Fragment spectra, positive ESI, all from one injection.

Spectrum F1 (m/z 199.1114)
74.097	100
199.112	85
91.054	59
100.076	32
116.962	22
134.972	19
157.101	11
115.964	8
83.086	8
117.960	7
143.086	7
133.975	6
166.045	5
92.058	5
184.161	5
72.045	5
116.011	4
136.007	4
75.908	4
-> Composition C14H15O+; not identified further. Elutes at 4.4 min.

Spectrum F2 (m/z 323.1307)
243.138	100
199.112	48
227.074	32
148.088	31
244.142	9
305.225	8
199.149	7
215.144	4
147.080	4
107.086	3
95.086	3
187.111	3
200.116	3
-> Ranked ion formulas (unconfirmed): C17H23O4S+, score 0.35. Elutes at 4.4 min.

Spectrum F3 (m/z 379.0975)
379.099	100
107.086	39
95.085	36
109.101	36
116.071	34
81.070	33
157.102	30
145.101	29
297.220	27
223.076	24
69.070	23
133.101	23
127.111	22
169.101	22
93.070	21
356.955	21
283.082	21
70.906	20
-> C17H24KO5S+; most likely C17H24O5S as [M+K]+. No structure assigned. This ion alone may not settle the call. Elutes at 4.4 min.
Annotated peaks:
  69.070: C5H9+
  81.070: C6H9+
  93.070: C7H9+
  95.085: C7H11+
  107.086: C8H11+
  109.101: C8H13+
  127.111: C8H15O+
  133.101: C10H13+
  145.101: C11H13+
  157.102: C12H13+
  169.101: C13H13+
  223.076: C15H11O2+
  379.099: C17H24KO5S+ precursor

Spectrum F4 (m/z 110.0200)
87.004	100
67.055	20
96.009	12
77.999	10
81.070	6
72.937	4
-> Unknown. Elutes at 4.4 min.

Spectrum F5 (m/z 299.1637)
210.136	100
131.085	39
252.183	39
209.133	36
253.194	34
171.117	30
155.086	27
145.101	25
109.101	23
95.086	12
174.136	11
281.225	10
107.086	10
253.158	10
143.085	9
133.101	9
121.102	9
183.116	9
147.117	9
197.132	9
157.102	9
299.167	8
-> Composition C19H23O3+; not identified further. This scan alone may not settle the call. Elutes at 4.5 min.
Annotated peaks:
  95.086: C7H11+
  107.086: C8H11+
  109.101: C8H13+
  121.102: C9H13+
  131.085: C10H11+
  133.101: C10H13+
  143.085: C11H11+
  145.101: C11H13+
  147.117: C11H15+
  155.086: C12H11+
  157.102: C12H13+
  171.117: C13H15+
  183.116: C14H15+
  197.132: C15H17+
  209.133: C16H17+ (C3H6O3 lost)
  253.158: C18H21O+ (CH2O2 lost)
  299.167: C19H23O3+ precursor

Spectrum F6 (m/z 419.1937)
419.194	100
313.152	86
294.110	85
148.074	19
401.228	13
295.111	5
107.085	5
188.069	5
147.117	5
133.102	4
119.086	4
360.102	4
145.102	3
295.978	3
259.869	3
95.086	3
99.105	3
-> C23H28N2NaO4+; most likely C23H28N2O4 as [M+Na]+. No structure assigned. This scan alone may not settle the call. Elutes at 4.5 min.
Annotated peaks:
  107.085: C8H11+
  119.086: C9H11+
  133.102: C10H13+
  147.117: C11H15+
  148.074: C7H11NNaO+
  188.069: C9H11NNaO2+
  294.110: C16H17NNaO3+
  313.152: C16H22N2NaO3+
  419.194: C23H28N2NaO4+ precursor

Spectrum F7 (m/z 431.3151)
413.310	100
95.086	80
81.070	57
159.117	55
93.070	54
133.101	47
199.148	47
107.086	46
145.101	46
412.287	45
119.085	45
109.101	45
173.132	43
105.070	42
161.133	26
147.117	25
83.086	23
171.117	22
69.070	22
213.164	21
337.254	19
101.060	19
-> Composition C27H43O4+; not identified further. Class: Steroids and steroid derivatives. Elutes at 4.5 min.
Annotated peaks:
  69.070: C5H9+
  81.070: C6H9+
  83.086: C6H11+
  93.070: C7H9+
  95.086: C7H11+
  101.060: C5H9O2+
  105.070: C8H9+
  107.086: C8H11+
  109.101: C8H13+
  119.085: C9H11+
  133.101: C10H13+
  145.101: C11H13+
  147.117: C11H15+
  159.117: C12H15+
  161.133: C12H17+
  171.117: C13H15+
  173.132: C13H17+
  199.148: C15H19+
  213.164: C16H21+
  337.254: C24H33O+ (C3H10O3 lost)

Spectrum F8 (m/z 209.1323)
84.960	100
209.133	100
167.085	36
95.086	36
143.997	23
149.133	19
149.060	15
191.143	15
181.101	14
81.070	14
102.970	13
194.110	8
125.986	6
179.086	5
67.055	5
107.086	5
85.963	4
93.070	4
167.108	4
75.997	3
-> Composition C16H17+; not identified further. Elutes at 4.5 min.

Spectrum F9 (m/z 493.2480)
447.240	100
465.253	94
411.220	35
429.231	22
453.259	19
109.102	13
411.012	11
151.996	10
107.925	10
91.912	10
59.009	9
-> Losses from the precursor: CO to 465.253. Low-mass fragments fit 109.102 C8H13+. Elutes at 4.5 min.

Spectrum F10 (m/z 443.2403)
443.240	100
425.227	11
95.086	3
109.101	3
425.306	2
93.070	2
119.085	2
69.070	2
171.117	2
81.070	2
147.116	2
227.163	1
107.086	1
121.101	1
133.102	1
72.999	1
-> C24H36NaO6+; most likely C24H36O6 as [M+Na]+. No structure assigned. Elutes at 4.5 min.
Annotated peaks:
  69.070: C5H9+
  81.070: C6H9+
  93.070: C7H9+
  95.086: C7H11+
  107.086: C8H11+
  109.101: C8H13+
  119.085: C9H11+
  121.101: C9H13+
  147.116: C11H15+
  171.117: C13H15+
  443.240: C24H36NaO6+ precursor

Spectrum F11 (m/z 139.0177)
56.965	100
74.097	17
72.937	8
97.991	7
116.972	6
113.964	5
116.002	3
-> Reads as inorganic or metal-containing ion. Elutes at 4.6 min.

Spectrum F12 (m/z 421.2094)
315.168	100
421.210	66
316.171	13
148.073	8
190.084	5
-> C23H30N2NaO4+; most likely C23H30N2O4 as [M+Na]+. No structure assigned. Elutes at 4.6 min.
Annotated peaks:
  148.073: C7H11NNaO+
  190.084: C9H13NNaO2+
  315.168: C16H24N2NaO3+
  421.210: C23H30N2NaO4+ precursor

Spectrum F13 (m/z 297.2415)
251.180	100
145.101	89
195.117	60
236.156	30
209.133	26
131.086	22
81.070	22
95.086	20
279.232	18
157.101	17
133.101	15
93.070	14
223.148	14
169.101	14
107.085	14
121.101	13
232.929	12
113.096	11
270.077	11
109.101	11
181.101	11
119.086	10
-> Composition C18H33O3+; not identified further. Elutes at 4.6 min.

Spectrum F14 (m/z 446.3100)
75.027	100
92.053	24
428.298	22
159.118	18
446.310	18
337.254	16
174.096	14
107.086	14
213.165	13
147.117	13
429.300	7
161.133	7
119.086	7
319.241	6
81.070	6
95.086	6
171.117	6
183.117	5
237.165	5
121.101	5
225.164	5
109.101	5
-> Tentative composition C27H44NO2S+. Elutes at 4.6 min.
Structure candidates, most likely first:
  CSCCNC(=O)CCC(C)C1CCC2C3C(O)C(O)C4CC(O)CCC4(C)C3CCC12C as [M+H-2H2O]+: 0.17
  CSCCNC(=O)CCC(C)C1CCC2C3C(O)CC4CC(=O)CCC4(C)C3CCC12C as [M+H-H2O]+ (in silico): 0.06
  something else: 0.77
Annotated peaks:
  75.027: C3H7S+
  81.070: C6H9+
  92.053: C3H10NS+
  95.086: C7H11+
  107.086: C8H11+
  109.101: C8H13+
  119.086: C9H11+
  121.101: C9H13+
  147.117: C11H15+
  159.118: C12H15+
  161.133: C12H17+
  171.117: C13H15+
  174.096: C8H16NOS+
  183.117: C14H15+
  213.165: C16H21+
  225.164: C17H21+
  237.165: C18H21+
  337.254: C24H33O+
  428.298: C27H42NOS+ (H2O lost)
  446.310: C27H44NO2S+ precursor

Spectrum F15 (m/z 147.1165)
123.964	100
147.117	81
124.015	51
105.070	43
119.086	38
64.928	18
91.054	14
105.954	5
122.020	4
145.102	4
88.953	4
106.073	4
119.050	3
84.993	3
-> Tentative composition C11H15+. Elutes at 4.6 min.

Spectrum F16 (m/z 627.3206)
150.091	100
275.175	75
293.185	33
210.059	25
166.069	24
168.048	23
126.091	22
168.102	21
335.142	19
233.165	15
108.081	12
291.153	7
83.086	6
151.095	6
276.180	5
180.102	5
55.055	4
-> Tentative composition C33H47N4O6S+. Elutes at 4.6 min.
Annotated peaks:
  55.055: C4H7+
  83.086: C6H11+
  108.081: C7H10N+
  126.091: C7H12NO+
  150.091: C9H12NO+
  166.069: C9H12NS+
  168.048: C8H10NOS+
  168.102: C9H14NO2+
  180.102: C10H14NO2+
  210.059: C10H12NO2S+
  233.165: C14H21N2O+
  275.175: C16H23N2O2+
  291.153: C16H23N2OS+
  293.185: C16H25N2O3+

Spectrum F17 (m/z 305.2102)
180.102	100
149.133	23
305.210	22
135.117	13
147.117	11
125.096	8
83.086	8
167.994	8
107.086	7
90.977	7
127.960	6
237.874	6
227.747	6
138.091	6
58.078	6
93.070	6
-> Composition C19H29O3+; not identified further. This scan alone may not settle the call. Some main peaks are unassigned, so the spectrum may be mixed. Elutes at 4.7 min.

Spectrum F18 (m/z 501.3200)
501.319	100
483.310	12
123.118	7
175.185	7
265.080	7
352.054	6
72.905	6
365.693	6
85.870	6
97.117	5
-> Tentative composition C30H45O6+. This scan alone may not settle the call. Elutes at 4.7 min.

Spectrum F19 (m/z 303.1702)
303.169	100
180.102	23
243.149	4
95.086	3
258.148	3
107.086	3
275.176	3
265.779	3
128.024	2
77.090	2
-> C17H23N2O3+; most likely C17H22N2O3 as [M+H]+. No structure assigned. Elutes at 4.7 min.
Annotated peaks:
  95.086: C7H11+
  107.086: C8H11+
  180.102: C10H14NO2+
  243.149: C15H19N2O+ (C2H4O2 lost)
  258.148: C16H20NO2+ (CH3NO lost)
  275.176: C16H23N2O2+ (CO lost)
  303.169: C17H23N2O3+ precursor

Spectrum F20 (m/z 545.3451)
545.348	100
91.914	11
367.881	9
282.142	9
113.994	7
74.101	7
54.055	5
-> Tentative composition C30H50NaO7+. This scan alone may not settle the call. Elutes at 4.8 min.

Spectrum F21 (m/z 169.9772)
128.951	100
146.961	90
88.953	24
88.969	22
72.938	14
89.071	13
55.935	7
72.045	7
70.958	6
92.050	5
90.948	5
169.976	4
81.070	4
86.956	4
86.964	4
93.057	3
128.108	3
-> Reads as inorganic or metal-containing ion. Elutes at 4.8 min.

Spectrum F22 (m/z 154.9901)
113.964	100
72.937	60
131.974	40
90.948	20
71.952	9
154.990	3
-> Reads as inorganic or metal-containing ion. Elutes at 4.8 min.

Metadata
Organism: Rattus norvegicus
Mass spectrometer: Q Exactive
Study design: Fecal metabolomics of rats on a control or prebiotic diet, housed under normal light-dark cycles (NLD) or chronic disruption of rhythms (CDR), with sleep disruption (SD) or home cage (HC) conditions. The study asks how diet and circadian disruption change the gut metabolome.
Preparation in this study: Fecal extracts analysed by reversed-phase C18 LC-MS/MS on a Q Exactive in positive mode.
This injection: setting: normal light-dark cycle; treatment: control diet; material: feces
Dataset: ONR Primary - Rat - fecal
